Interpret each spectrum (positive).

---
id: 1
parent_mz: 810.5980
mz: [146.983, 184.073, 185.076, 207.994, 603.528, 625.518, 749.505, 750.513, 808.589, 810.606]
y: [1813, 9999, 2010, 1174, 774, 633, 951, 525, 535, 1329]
Ion C46H85NO8P+, likely [M+H]+ of C46H84NO8P; structure open. It comes off at 8.5 min.
Fragment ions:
- 810.606 C46H85NO8P+ precursor
- 146.983 C4H4O4P+

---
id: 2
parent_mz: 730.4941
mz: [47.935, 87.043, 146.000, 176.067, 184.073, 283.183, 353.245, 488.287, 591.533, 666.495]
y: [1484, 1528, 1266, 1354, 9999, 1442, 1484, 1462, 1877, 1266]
Fragments with one fitting formula: 87.043 C4H7O2+. It comes off at 7.4 min.

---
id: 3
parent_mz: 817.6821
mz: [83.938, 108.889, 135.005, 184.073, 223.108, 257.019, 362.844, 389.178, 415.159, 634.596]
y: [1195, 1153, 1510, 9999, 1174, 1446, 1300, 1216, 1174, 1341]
A weak lead: PC O-38:2, C46H90NO7P, [M+NH4]+. This scan alone may not settle the call. It comes off at 6.9 min.

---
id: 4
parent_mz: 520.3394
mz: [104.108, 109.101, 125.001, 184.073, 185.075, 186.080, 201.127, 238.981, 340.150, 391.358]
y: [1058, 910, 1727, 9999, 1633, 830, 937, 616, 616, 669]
A weak lead: LPC 18:2, C26H50NO7P, [M+H]+. It comes off at 6.4 min.
Fragment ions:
- 340.150 C13H27NO7P+
- 201.127 C14H17O+
- 109.101 C8H13+

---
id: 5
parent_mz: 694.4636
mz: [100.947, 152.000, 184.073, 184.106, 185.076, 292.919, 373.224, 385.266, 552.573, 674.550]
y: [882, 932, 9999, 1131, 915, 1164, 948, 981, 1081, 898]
Tentative composition C35H69NO10P+. It comes off at 8.1 min.

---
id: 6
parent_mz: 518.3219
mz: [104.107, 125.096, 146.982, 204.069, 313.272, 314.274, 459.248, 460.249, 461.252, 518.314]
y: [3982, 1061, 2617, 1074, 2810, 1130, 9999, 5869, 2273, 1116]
Probably LPC 16:0, C24H50NO7P, as [M+Na]+. It comes off at 6.8 min.
Fragment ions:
- 518.314 C24H50NNaO7P+ precursor
- 459.248 C21H41NaO7P+ (loss of C3H9N)
- 313.272 C19H37O3+
- 146.982 C2H5NaO4P+
- 125.096 C8H13O+
- 104.107 C5H14NO+

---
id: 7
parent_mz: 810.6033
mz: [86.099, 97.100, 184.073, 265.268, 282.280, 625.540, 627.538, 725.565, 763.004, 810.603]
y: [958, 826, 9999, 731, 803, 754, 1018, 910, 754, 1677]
Probably PC 38:4, C46H84NO8P, as [M+H]+. It comes off at 7.5 min.
Fragment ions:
- 810.603 C46H85NO8P+ precursor
- 627.538 C41H71O4+
- 282.280 C18H36NO+
- 97.100 C7H13+

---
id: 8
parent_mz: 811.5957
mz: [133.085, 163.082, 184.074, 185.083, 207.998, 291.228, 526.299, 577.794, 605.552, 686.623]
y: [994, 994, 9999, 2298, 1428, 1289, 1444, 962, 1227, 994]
Tentative composition C45H84N2O8P+. It comes off at 7.2 min.
Fragment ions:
- 291.228 C14H31N2O4+

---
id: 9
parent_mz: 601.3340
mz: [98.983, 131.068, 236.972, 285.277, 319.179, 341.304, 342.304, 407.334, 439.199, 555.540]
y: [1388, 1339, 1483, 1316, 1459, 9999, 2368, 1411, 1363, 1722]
A weak lead: LPI 18:0, C27H53O12P, [M+H]+. It comes off at 7.0 min.
Fragment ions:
- 407.334 C22H47O6+
- 341.304 C21H41O3+
- 285.277 C18H37O2+
- 98.983 H4O4P+

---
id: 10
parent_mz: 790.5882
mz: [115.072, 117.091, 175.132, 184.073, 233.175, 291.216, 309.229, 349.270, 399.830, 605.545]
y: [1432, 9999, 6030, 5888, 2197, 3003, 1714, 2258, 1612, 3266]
Unknown. It comes off at 6.4 min.

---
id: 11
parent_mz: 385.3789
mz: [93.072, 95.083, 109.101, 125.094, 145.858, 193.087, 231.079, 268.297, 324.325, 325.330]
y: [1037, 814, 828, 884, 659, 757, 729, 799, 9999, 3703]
Tentative composition C23H49N2O2+. It comes off at 7.6 min.
Fragment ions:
- 324.325 C21H42NO+ (loss of C2H7NO)
- 268.297 C18H38N+
- 109.101 C8H13+
Structure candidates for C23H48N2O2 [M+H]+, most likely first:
- N,N-dimethyl-3-(octadecanoylamino)propan-1-amine oxide, CCCCCCCCCCCCCCCCCC(=O)NCCC[N+](C)(C)[O-] 0.13
- other 0.87

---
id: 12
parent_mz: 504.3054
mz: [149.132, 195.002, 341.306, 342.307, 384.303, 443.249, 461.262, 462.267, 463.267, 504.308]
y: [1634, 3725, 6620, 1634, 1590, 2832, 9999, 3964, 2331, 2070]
Probably LPE 18:0, C23H48NO7P, as [M+Na]+. It comes off at 7.3 min.
Fragment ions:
- 504.308 C23H48NNaO7P+ precursor
- 461.262 C21H43NaO7P+ (loss of C2H5N)
- 443.249 C21H41NaO6P+ (loss of C2H7NO)
- 341.306 C21H41O3+
- 195.002 C3H9NaO6P+
- 149.132 C11H17+

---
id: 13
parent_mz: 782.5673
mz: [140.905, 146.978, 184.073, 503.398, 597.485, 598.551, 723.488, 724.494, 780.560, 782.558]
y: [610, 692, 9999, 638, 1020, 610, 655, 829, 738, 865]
Probably PC 36:4, C44H80NO8P, as [M+H]+. It comes off at 7.7 min.
Fragment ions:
- 782.558 C44H81NO8P+ precursor
- 724.494 C40H71NO8P+ (loss of C4H10)
- 723.488 C41H72O8P+ (loss of C3H9N)

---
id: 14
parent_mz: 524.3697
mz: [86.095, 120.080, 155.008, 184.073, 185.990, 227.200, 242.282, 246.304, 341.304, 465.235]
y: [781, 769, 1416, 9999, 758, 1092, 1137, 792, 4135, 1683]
Tentative composition C26H55NO7P+. Class: Glycerophospholipids. It comes off at 7.3 min.
Fragment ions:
- 341.304 C21H41O3+
- 242.282 C16H36N+
- 227.200 C14H27O2+
- 120.080 C8H10N+
- 86.095 C5H12N+

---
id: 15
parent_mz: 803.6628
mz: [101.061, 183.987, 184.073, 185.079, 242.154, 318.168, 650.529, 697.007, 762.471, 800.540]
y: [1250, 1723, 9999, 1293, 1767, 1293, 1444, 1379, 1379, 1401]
A weak lead: SM 40:1;O3, C45H91N2O7P, [M+H]+. It comes off at 6.9 min.
Fragment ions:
- 242.154 C16H20NO+

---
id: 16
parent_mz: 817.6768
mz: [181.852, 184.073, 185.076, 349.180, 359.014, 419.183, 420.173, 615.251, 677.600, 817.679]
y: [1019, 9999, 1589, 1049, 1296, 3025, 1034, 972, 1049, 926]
A weak lead: PC O-38:2, C46H90NO7P, [M+NH4]+. It comes off at 7.4 min.

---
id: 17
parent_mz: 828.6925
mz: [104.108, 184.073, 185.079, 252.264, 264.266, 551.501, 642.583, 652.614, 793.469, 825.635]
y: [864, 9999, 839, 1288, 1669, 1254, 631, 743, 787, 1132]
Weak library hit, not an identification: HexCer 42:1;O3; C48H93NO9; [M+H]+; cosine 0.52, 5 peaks. Fragments with one fitting formula: 104.108 C5H14NO+. It comes off at 7.8 min.

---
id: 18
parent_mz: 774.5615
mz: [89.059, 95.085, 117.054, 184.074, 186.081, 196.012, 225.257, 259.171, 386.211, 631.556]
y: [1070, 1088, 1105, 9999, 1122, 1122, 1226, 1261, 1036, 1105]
A weak lead: PC 34:2;O, C42H80NO9P, [M+H]+. It comes off at 8.2 min.
Fragment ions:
- 225.257 C16H33+
- 117.054 C5H9O3+
- 95.085 C7H11+

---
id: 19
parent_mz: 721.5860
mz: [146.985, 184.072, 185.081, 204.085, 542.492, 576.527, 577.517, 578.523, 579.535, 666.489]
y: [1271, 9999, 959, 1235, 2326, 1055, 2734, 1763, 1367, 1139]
A weak lead: PC O-31:1, C39H78NO7P, [M+NH4]+. It comes off at 8.2 min.
Fragment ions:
- 578.523 C33H73NO4P+
- 542.492 C36H64NO2+
- 185.081 C9H13O4+
- 146.985 C4H4O4P+

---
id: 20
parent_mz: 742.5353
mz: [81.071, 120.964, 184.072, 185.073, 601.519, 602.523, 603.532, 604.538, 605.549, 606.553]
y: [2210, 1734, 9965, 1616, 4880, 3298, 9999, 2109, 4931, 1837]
Tentative composition C41H77NO8P+. Class: Glycerophospholipids. It comes off at 8.7 min.
Fragment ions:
- 605.549 C39H73O4+
- 603.532 C39H71O4+
- 602.523 C35H73NO4P+
- 601.519 C39H69O4+
- 81.071 C6H9+

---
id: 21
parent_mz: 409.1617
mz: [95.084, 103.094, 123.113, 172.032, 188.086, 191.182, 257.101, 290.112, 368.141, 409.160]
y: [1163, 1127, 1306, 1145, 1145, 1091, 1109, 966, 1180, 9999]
Tentative composition C22H26NaO6+. It comes off at 5.6 min.

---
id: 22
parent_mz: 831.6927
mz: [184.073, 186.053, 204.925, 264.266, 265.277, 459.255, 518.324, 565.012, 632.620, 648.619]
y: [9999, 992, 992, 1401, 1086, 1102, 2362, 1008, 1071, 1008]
A weak lead: SM 42:0;O4, C47H97N2O8P, [M+H-H2O]+. It comes off at 6.7 min.
Fragment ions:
- 264.266 C18H34N+

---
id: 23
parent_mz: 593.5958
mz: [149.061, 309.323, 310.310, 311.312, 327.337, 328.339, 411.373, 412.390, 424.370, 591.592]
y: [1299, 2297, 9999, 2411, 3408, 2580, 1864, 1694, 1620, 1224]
Ion C38H77N2O2+, likely [M+H]+ of C38H76N2O2; structure open. It comes off at 9.4 min.

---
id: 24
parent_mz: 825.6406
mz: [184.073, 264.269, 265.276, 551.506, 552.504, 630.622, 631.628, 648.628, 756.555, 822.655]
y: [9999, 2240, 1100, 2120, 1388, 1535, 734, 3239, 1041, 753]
Tentative composition C47H90N2O7P+. This scan alone may not settle the call. It comes off at 8.7 min.
Fragment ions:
- 648.628 C42H82NO3+
- 264.269 C18H34N+

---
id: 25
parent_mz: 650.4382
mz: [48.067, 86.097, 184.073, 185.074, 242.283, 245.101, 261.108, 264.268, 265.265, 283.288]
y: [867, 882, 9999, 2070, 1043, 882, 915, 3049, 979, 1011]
Probably PC 25:1;O, C33H64NO9P, as [M+H]+. It comes off at 7.9 min.
Fragment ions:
- 264.268 C18H34N+
- 261.108 C8H22O7P+
- 245.101 C11H17O6+
- 242.283 C16H36N+
- 86.097 C5H12N+

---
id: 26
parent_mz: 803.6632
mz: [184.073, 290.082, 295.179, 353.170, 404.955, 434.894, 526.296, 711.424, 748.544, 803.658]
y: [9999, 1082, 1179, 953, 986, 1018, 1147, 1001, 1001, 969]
Tentative composition C45H92N2O7P+. It comes off at 7.4 min.

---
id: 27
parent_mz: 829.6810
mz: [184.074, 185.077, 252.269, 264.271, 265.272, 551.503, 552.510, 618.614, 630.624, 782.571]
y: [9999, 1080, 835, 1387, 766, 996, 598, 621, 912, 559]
Tentative composition C47H94N2O7P+. It comes off at 7.6 min.
Fragment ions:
- 618.614 C41H80NO2+
- 252.269 C17H34N+

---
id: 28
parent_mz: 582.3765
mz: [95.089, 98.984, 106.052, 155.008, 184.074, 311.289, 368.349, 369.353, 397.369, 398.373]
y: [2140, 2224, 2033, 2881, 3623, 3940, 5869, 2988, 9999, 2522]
A weak lead: PS O-22:0, C28H56NO9P, [M+H]+. It comes off at 8.9 min.
Fragment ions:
- 397.369 C25H49O3+
- 369.353 C27H45+
- 368.349 C23H46NO2+
- 98.984 H4O4P+

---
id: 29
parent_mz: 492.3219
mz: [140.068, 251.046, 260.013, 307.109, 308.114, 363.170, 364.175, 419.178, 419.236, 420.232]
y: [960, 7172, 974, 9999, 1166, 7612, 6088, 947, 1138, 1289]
Tentative composition C28H47NO4P+. This ion alone may not settle the call. It comes off at 8.3 min.
Fragment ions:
- 419.236 C24H36O4P+ (loss of C4H11N)
- 363.170 C20H28O4P+
- 307.109 C16H20O4P+
- 251.046 C12H12O4P+

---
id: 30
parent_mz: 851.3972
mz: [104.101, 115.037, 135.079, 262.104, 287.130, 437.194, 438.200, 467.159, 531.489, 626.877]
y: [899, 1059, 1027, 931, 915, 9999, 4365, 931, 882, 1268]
Tentative composition C48H60NaO12+. This scan alone may not settle the call. It comes off at 6.0 min.
Fragment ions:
- 115.037 C3H8NaO3+

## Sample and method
Source given for the study: Homo sapiens
Instrument: maXis
Preparation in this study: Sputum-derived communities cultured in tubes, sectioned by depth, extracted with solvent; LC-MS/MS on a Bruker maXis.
Material: sputum culture section
Treatment: tobramycin
Dataset: 3D WinCF Tubes
Tags: cystic fibrosis
MassIVE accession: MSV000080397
